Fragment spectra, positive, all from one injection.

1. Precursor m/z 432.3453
  432.3456=3447 precursor
  430.3300=1776
  415.3365=3088
  414.3357=10000 C27H44NO2+
  273.2202=3000 C19H29O+
  273.0746=1100
  255.2078=888
  161.1311=841
  153.0193=598
  112.0749=952 C6H10NO+
Assignment: [M+H]+ of C27H45NO3; a weak lead is CC1CNC2C(C)C3C(CC4C5CCC6CC(O)CCC6(C)C5CCC43C)OC2(O)C1 or something close to it. Likely class: Steroids and steroid derivatives. Eluted at 3.0 min.
Structure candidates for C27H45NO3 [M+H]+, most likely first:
- CC1CNC2C(C)C3C(CC4C5CCC6CC(O)CCC6(C)C5CCC43C)OC2(O)C1: 0.35
- CC1CNC2(CC1O)OC1CC3C4CCC5CC(O)CCC5(C)C4CCC3(C)C1C2C: 0.06
- Peimine, CC1CCC2N(C1)CC1C3CC4C(CC(O)C5CC(O)CCC54C)C3CCC1C2(C)O: 0.03
- other: 0.56

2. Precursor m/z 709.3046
  340.1087=747
  339.1070=2300 C16H19O8+
  321.0955=972 C16H17O7+
  209.1508=1545
  178.0571=1348
  177.0546=10000 C10H9O3+
  165.1257=556
  151.1093=732
  145.0279=1122 C9H5O2+
  127.0398=1130 C6H7O3+
Assignment: Best ion formula, uncertain: C35H49O15+. Eluted at 3.2 min.

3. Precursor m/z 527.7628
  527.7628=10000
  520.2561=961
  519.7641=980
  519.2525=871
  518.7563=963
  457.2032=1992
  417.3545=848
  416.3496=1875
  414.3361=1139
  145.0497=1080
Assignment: No formula scored well. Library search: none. Eluted at 3.2 min.

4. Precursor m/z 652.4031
  652.4048=5708 precursor
  634.3921=1082 C35H56NO9+
  593.3861=4392
  592.3815=10000 C33H54NO8+
  574.3708=2795
  545.3425=2156
  435.2754=1746 C25H39O6+
  256.2128=1411
  255.2091=3904 C19H27+
  161.1306=1124
Assignment: Ion C35H58NO10+, likely [M+H]+ of C35H57NO10; structure open. Eluted at 3.2 min.
Structure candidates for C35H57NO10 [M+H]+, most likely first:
- CC(=O)OC1CC(CO)CNC12OC1CC3C4CCC5CC(OC6OC(CO)C(O)C(O)C6O)CCC5(C)C4CCC3(C)C1C2C (in silico): 0.21
- other: 0.79

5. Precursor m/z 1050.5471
  1036.5563=1433
  1035.5554=4368
  1034.5522=10000
  1032.5348=1428 C50H82NO21+
  579.4067=1851
  578.4001=5303
  416.3511=2827 C27H46NO2+
  273.2209=1409 C19H29O+
  255.2103=2040 C19H27+
  163.0585=1548
Assignment: Ion C50H84NO22+, likely [M+H]+ of C50H83NO22; structure open. Eluted at 3.2 min.
Structure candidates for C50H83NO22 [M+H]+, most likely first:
- CC1CCC2(NC1)OC1CC3C4CCC5CC(OC6OC(CO)C(OC7OC(CO)C(O)C(OC8OC(O)C(O)C(O)C8O)C7OC7OC(CO)C(O)C(O)C7O)C(O)C6O)CCC5(C)C4CCC3(C)C1C2C (in silico): 0.11
- CC1CCC2(CC3OC4C5CCC6CC(OC7OC(CO)C(OC8C(CO)OC(O)C(OOC9OC(CO)C(O)C(O)C9O)C8OC8CC(O)C(O)C(O)O8)C(O)C7O)CCC6(C)C5CCC4(C)C3C2C)NC1: 0.09
- Lycoperoside H, CC1CNC2C(C)C3C(CC4C5CCC6CC(OC7OC(CO)C(OC8OC(CO)C(O)C(OC9OCC(O)C(O)C9O)C8OC8OC(CO)C(O)C(O)C8O)C(O)C7O)CCC6(C)C5CCC43C)OC2(O)C1: 0.06
- other: 0.74

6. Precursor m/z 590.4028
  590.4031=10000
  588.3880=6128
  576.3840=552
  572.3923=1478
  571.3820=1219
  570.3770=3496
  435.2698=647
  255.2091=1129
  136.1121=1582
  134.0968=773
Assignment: Precursor loses H2O to 572.3923. By mass alone: 136.1121 C9H14N+, 134.0968 C9H12N+. Ranked ion formulas (unconfirmed): C32H57NNaO7+ (94% of fragment height). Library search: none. Eluted at 3.3 min.

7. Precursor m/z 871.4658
  579.3840=3992
  578.3763=4905
  577.3729=10000 C33H53O8+
  415.3188=2041 C27H43O3+
  397.3064=1421
  215.1792=2961 C16H23+
  213.1641=1619 C16H21+
  182.1225=1187
  181.1230=2869 C11H17O2+
  169.1219=1306 C10H17O2+
Assignment: Ion C44H71O17+, likely [M+H]+ of C44H70O17; structure open. This scan alone may not settle the call. Eluted at 3.3 min.
Structure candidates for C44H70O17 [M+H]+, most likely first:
- CC1=C(CCC(C)COC2OC(CO)C(O)C(O)C2O)OC2CC3C4CC=C5CC(OC6OC(CO)C(OC7OCC(O)C(O)C7O)C(O)C6O)CCC5(C)C4CCC3(C)C12: 0.04
- Capsicoside C3, CC1CCC2(OC1)OC1CC3C4CC=C5CC(OC6OC(CO)C(OC7OC(CO)C(O)C(OC8OCC(O)C(O)C8O)C7O)C(O)C6O)CCC5(C)C4CCC3(C)C1C2C: 0.04
- CC1CCC2(OC1)OC1CC3C4CC=C5CC(OC6OC(CO)C(OC7OC(COC8OCC(O)C(O)C8O)C(O)C(O)C7O)C(O)C6O)CCC5(C)C4CCC3(C)C1C2C (in silico): 0.03
- other: 0.89

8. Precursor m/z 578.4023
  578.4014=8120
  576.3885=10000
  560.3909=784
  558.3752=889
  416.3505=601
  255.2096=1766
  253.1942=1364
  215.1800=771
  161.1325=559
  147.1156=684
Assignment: Ion formula C33H56NO7+; adduct and structure open. Eluted at 3.4 min.

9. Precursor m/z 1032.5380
  1032.5415=10000 precursor
  1014.5278=505 C50H80NO20+
  576.3890=861 C33H54NO7+
  415.3383=593
  414.3358=2039 C27H44NO2+
  396.3253=1148 C27H42NO+
  271.2048=482 C19H27O+
  253.1947=1814 C19H25+
  163.0597=444 C6H11O5+
  145.0495=701 C6H9O4+
Assignment: [M+H]+ of C50H81NO21; probably Dehydrotomatine, CC1CCC2(NC1)OC1CC3C4CC=C5CC(OC6OC(CO)C(OC7OC(CO)C(O)C(OC8OCC(O)C(O)C8O)C7OC7OC(CO)C(O)C(O)C7O)C(O)C6O)CCC5(C)C4CCC3(C)C1C2C or a near isomer. Likely class: Steroids and steroid derivatives. Eluted at 3.4 min.
Structure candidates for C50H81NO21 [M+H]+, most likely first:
- Dehydrotomatine, CC1CCC2(NC1)OC1CC3C4CC=C5CC(OC6OC(CO)C(OC7OC(CO)C(O)C(OC8OCC(O)C(O)C8O)C7OC7OC(CO)C(O)C(O)C7O)C(O)C6O)CCC5(C)C4CCC3(C)C1C2C: 0.44
- other: 0.56

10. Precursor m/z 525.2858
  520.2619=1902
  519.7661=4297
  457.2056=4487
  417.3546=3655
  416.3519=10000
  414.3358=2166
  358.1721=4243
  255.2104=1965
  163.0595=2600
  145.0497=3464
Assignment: No formula scored well. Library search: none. Eluted at 3.4 min.

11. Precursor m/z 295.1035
  241.0695=474 C11H13O6+
  163.0600=930 C6H11O5+
  145.0491=3596 C6H9O4+
  133.0500=3857 C5H9O4+
  127.0389=2922 C6H7O3+
  116.0428=680
  115.0391=10000 C5H7O3+
  109.0289=715 C6H5O2+
  98.0325=678
  97.0286=6846 C5H5O2+
Assignment: Ion C11H19O9+, likely [M+H]+ of C11H18O9; structure open. Eluted at 3.4 min.
Structure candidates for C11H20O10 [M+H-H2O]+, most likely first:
- Vicianose, OC1COC(OCC2OC(O)C(O)C(O)C2O)C(O)C1O: 0.12
- other: 0.88

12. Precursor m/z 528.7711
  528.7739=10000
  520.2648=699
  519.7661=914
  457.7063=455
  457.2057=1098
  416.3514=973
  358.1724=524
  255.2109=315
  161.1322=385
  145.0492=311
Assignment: By mass alone: 161.1322 C12H17+. No formula scored well. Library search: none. Eluted at 3.5 min.

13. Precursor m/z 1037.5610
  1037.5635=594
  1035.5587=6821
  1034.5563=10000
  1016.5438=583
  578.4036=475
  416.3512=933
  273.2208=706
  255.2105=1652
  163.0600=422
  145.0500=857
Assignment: Ion C49H85N2O21+, likely [M+NH4]+ of C49H81NO21; structure open. Much of the strong signal is not assigned to this ion. Eluted at 3.5 min.

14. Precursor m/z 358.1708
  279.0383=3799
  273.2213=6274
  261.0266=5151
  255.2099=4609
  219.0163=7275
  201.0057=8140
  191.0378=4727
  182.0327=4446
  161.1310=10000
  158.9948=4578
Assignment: No formula scored well. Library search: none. Eluted at 3.5 min.

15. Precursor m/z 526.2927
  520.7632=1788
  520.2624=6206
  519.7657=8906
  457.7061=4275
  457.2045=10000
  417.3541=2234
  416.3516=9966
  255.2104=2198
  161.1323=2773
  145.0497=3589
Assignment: By mass alone: 161.1323 C12H17+. No formula scored well. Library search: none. Eluted at 3.6 min.

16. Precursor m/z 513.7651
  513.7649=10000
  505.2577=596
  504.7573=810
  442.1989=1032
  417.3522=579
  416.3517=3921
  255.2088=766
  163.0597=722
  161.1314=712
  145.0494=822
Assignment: No formula scored well. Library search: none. Eluted at 3.6 min.

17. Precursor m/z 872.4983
  872.4983=10000 precursor
  578.4003=669
  417.3549=881
  416.3488=2590
  256.2150=903
  255.2099=4536 C19H27+
  163.0594=851 C6H11O5+
  161.1310=1196
  145.0486=1364 C6H9O4+
  115.0387=781 C5H7O3+
Assignment: Ion C44H74NO16+, likely [M+H]+ of C44H73NO16; structure open. Eluted at 3.6 min.
Structure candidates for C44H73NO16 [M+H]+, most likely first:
- CC1CCC2(NC1)OC1CC3C4CCC5CC(OC6OC(CO)C(OC7OC(CO)C(O)C(O)C7OC7OCC(O)C(O)C7O)C(O)C6O)CCC5(C)C4CCC3(C)C1C2C: 0.07
- CC1CCC2(NC1)OC1CC3C4CCC5CC(OC6OC(CO)C(O)C(OC7OCC(O)C(O)C7O)C6OC6OC(CO)C(O)C(O)C6O)CCC5(C)C4CCC3(C)C1C2C (in silico): 0.03
- other: 0.90

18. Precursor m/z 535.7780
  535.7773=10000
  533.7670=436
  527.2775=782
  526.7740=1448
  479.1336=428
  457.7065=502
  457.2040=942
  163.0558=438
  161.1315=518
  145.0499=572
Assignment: By mass alone: 161.1315 C12H17+. No formula scored well. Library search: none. Eluted at 3.6 min.

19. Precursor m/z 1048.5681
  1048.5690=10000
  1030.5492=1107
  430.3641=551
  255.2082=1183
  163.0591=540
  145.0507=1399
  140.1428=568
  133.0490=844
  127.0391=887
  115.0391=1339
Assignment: Best ion formula, uncertain: C51H86NO21+. Eluted at 3.7 min.

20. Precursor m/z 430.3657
  430.3660=10000 precursor
  413.3564=450
  412.3574=609 C28H46NO+
  273.2193=1089
  255.2093=896 C19H27+
  173.1343=471
  161.1314=540 C12H17+
Assignment: Ion C28H48NO2+, likely [M+H]+ of C28H47NO2; structure open. Eluted at 3.7 min.
Structure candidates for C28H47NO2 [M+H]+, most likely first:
- 28-Methylspirosolan-3-ol, CC1CCC2(OC3CC4C5CCC6CC(O)CCC6(C)C5CCC4(C)C3C2C)N(C)C1: 0.45
- COC1CCC2(C)C(CCC3C2CCC2(C)C3CC3OC4(CCC(C)CN4)C(C)C32)C1: 0.21
- CC(CN)CCC12CC1(C)C1C(CC3C4CCC5CC(O)CCC5(C)C4CCC31C)O2: 0.05
- CCC1C2C(CC3C4CCC5CC(O)CCC5(C)C4CCC32C)OC12CCC(C)CN2: 0.05
- other: 0.24

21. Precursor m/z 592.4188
  592.4195=10000
  590.4128=345
  576.4160=391
  575.4060=517
  574.4117=1388 C34H56NO6+
  416.3495=378
  255.2098=1312 C19H27+
  161.1301=466
  140.1433=594 C9H18N+
  97.0288=468 C5H5O2+
Assignment: Ion C34H58NO7+, likely [M+H]+ of C34H57NO7; structure open. Likely class: Steroids and steroid derivatives. Eluted at 3.7 min.
Structure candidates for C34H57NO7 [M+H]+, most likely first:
- CC1CCC2(OC3CC4C5CCC6CC(OC7OC(CO)C(O)C(O)C7O)CCC6(C)C5CCC4(C)C3C2C)N(C)C1 (in silico): 0.18
- other: 0.82

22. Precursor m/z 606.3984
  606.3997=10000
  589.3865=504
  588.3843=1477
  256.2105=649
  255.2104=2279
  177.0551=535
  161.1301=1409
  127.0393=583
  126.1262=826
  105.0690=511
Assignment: Best ion formula, uncertain: C34H56NO8+. This scan alone may not settle the call. Eluted at 3.7 min.

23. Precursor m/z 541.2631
  294.2144=1626
  293.2100=7695 C18H29O3+
  276.2026=1937
  275.1996=10000 C18H27O2+
  257.1888=2451 C18H25O+
  191.1431=1344 C13H19O+
  153.0907=1608 C9H13O2+
  149.0962=1194 C10H13O+
  137.0965=1054 C9H13O+
  121.1012=1315 C9H13+
Assignment: Ion C27H41O11+, likely [M+H]+ of C27H40O11; structure open. Eluted at 3.8 min.

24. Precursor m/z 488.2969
  488.2974=10000 precursor
  471.2928=336 C26H42NNaO5+•
  470.2906=588
  413.2664=645 C24H38NaO4+
  412.2805=685 C24H39NNaO3+
  337.2525=329 C24H33O+
  319.2395=352
Assignment: Tentatively glycocholic acid, CC(CCC(=O)NCC(=O)O)C1CCC2C3C(O)CC4CC(O)CCC4(C)C3CC(O)C12C (C26H43NO6, [M+Na]+). Likely class: Steroids and steroid derivatives. Eluted at 4.1 min.
Structure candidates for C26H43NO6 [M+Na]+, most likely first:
- glycocholic acid, CC(CCC(=O)NCC(=O)O)C1CCC2C3C(O)CC4CC(O)CCC4(C)C3CC(O)C12C: 0.58
- CC(CCC(=O)NCC(=O)O)C1CCC2C3CC(O)C4CC(O)CCC4(C)C3CC(O)C12C: 0.04
- other: 0.38

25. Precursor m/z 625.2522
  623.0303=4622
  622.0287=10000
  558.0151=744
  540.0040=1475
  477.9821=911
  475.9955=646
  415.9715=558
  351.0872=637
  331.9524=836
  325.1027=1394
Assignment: Best ion formula, uncertain: C36H37N2O8+. This scan alone may not settle the call. Much of the strong signal is not assigned to this ion. Eluted at 4.3 min.

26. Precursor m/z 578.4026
  578.4031=10000 precursor
  576.3860=653
  560.3969=989 C33H54NO6+
  435.2723=671 C25H39O6+
  255.2100=2212 C19H27+
  161.1309=906
  147.1188=818
  121.1015=552 C9H13+
Assignment: [M+H]+ of C33H55NO7; a weak lead is CC1CCC2(NC1)OC1CC3C4CCC5CC(OC6OC(CO)C(O)C(O)C6O)CCC5(C)C4CCC3(C)C1C2C or something close to it. Eluted at 4.3 min.
Structure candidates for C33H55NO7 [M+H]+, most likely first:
- CC1CCC2(NC1)OC1CC3C4CCC5CC(OC6OC(CO)C(O)C(O)C6O)CCC5(C)C4CCC3(C)C1C2C: 0.35
- Capsicastrine, CC1CCC(C(C)C2C(O)CC3C4CC=C5CC(OC6OC(CO)C(O)C(O)C6O)CCC5(C)C4CCC32C)NC1: 0.06
- other: 0.59

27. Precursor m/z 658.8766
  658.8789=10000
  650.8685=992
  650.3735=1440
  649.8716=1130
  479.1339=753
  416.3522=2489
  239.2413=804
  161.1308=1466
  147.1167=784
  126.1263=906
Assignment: By mass alone: 147.1167 C11H15+. No formula scored well. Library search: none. Eluted at 5.5 min.

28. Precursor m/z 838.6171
  838.6192=10000 precursor
  820.6082=978 C51H82NO7+
  261.2244=703
  255.2101=4011 C19H27+
  173.1337=816
  161.1329=1366 C12H17+
  149.1308=689
  147.1171=875 C11H15+
  126.1272=748 C8H16N+
  114.0895=777
Assignment: Best ion formula, uncertain: C51H84NO8+. Eluted at 5.5 min.
Structure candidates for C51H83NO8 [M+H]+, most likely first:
- CCC=CCC=CCC=CCCCCCCCC(=O)OCC1OC(OC2CCC3(C)C(CCC4C3CCC3(C)C4CC4OC5(CCC(C)CN5)C(C)C43)C2)C(O)C(O)C1O (in silico): 0.12
- other: 0.88

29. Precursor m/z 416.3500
  416.3521=10000 precursor
  398.3409=1227 C27H44NO+
  274.2209=966
  273.2196=1511 C19H29O+
  255.2119=971 C19H27+
  161.1293=1786
  147.1168=592 C11H15+
  119.0847=535 C9H11+
Assignment: [M+H]+ of C27H45NO2, probably Tomatidine, CC1CCC2(NC1)OC1CC3C4CCC5CC(O)CCC5(C)C4CCC3(C)C1C2C. Eluted at 5.5 min.
Structure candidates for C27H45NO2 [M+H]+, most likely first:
- Tomatidine, CC1CCC2(NC1)OC1CC3C4CCC5CC(O)CCC5(C)C4CCC3(C)C1C2C: 0.88
- other: 0.12

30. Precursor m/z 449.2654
  338.2763=2081
  337.2730=10000 C21H37O3+
  263.2350=608
  187.0366=425 C4H12O6P+
  169.0253=1337 C4H10O5P+
  112.9999=1025 CH6O4P+
Assignment: [M+H]+ of C22H41O7P; a weak lead is CCCCCC=CCC=CCCCCCCCC(=O)OCC(O)COP(=O)(O)OC or something close to it. Eluted at 6.1 min.
Structure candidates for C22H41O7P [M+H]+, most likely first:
- CCCCCC=CCC=CCCCCCCCC(=O)OCC(O)COP(=O)(O)OC: 0.60
- CCCCCC=CCC=CCCCCCCCC(=O)OC(CO)COP(=O)(O)OC (in silico): 0.04
- other: 0.36

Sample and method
Sample origin: Solanum lycopersicum
Instrument: maXis
Material: petiole
Method: maXis QTOF, C18, positive mode
Project: 3D Nightshade MaXis
Tags: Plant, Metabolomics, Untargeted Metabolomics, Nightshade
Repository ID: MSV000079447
